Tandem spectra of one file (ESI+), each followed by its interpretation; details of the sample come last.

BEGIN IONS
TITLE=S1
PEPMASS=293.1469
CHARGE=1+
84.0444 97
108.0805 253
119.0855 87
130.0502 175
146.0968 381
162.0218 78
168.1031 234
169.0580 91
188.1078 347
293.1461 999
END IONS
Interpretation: Low-mass fragments fit 130.0502 C5H8NO3+, 119.0855 C9H11+, 108.0805 C7H10N+, 84.0444 C4H6NO+. Retention 263 s.

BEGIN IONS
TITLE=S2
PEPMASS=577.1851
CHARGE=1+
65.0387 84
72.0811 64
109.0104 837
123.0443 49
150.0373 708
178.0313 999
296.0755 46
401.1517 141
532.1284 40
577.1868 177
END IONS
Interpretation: Low-mass fragments fit 72.0811 C4H10N+, 65.0387 C5H5+. Retention 260 s.

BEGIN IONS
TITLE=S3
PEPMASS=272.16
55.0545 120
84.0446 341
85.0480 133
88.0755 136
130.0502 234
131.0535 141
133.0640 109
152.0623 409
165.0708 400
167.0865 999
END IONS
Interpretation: Low-mass fragments fit 130.0502 C5H8NO3+, 88.0755 C4H10NO+, 84.0446 C4H6NO+, 55.0545 C4H7+. Retention 260 s.

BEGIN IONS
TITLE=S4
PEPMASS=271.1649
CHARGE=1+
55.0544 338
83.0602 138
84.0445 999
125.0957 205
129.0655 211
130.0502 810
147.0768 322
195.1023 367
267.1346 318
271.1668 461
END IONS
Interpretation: Low-mass fragments fit 147.0768 C5H11N2O3+, 130.0502 C5H8NO3+, 129.0655 C5H9N2O2+, 125.0957 C8H13O+, 84.0445 C4H6NO+, 83.0602 C4H7N2+, 55.0544 C4H7+. Retention 261 s.

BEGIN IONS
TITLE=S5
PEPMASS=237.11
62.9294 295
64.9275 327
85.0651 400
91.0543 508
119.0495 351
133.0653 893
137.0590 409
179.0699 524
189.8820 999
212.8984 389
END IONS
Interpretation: Low-mass fragments fit 85.0651 C5H9O+. Retention 261 s.

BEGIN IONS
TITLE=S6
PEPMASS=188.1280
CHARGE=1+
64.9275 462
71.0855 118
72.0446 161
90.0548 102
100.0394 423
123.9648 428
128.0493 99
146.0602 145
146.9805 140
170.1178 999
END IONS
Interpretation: Low-mass fragments fit 170.1178 C9H16NO2+, 100.0394 C4H6NO2+, 90.0548 C3H8NO2+, 72.0446 C3H6NO+, 71.0855 C5H11+. Retention 262 s.

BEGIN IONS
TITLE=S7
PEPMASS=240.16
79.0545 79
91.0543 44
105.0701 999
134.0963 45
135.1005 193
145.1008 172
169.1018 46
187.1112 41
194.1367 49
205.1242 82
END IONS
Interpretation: Low-mass fragments fit 105.0701 C8H9+, 79.0545 C6H7+. Retention 262 s.

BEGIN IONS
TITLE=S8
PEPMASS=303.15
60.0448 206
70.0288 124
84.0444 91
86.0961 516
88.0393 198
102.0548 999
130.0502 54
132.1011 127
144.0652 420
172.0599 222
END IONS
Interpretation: Low-mass fragments fit 144.0652 C6H10NO3+, 130.0502 C5H8NO3+, 102.0548 C4H8NO2+, 88.0393 C3H6NO2+, 86.0961 C5H12N+, 84.0444 C4H6NO+, 70.0288 C3H4NO+, 60.0448 C2H6NO+. Retention 264 s.

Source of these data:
Species: Homo sapiens
MS platform: Q Exactive
Study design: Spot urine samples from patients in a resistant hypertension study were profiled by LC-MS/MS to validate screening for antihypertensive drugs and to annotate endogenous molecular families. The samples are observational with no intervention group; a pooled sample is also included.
Sample: material: urine; extract: chloroform/methanol/water (1:3:1); clinical group: resistant hypertension patients; method: pHILIC, Q Exactive, positive mode MS/MS; smoking: NonSmoker
Title: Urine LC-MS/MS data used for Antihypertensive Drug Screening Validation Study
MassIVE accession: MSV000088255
